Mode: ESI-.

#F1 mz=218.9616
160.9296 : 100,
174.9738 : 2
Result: Best ion formula, uncertain: C8H5Cl2O3-. Much of the strong signal is not assigned to this ion. Observed at 3307 s. Collision energy 35.

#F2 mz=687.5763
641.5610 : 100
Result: Likely inorganic or metal-containing ion. A better scan would help confirm this. Observed at 3308 s. Collision energy 35.

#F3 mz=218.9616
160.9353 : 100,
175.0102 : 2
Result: Best ion formula, uncertain: C8H5Cl2O3-. Much of the strong signal is not assigned to this ion. Observed at 3309 s. Collision energy 35.

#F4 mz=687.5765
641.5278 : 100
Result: Likely inorganic or metal-containing ion. A better scan would help confirm this. Observed at 3309 s. Collision energy 35.

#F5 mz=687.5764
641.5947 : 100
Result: Likely inorganic or metal-containing ion. Observed at 3311 s. Collision energy 35.

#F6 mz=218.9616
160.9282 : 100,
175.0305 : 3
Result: Best ion formula, uncertain: C8H5Cl2O3-. Much of the strong signal is not assigned to this ion. Observed at 3311 s. Collision energy 35.

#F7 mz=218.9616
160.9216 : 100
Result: Best ion formula, uncertain: C8H5Cl2O3-. A better scan would help confirm this. Much of the strong signal is not assigned to this ion. Observed at 3312 s. Collision energy 35.

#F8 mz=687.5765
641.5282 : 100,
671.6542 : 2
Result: Likely inorganic or metal-containing ion. A better scan would help confirm this. Observed at 3313 s. Collision energy 35.

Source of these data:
Listed for the study as a whole: Jatropha curcas, blank sample
Instrument: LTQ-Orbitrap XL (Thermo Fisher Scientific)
Sample metadata: dev stage: stage 2; organism: Jatropha curcas; isolate: KDRI2022_SE15_JC0002; tissue: fruit
Data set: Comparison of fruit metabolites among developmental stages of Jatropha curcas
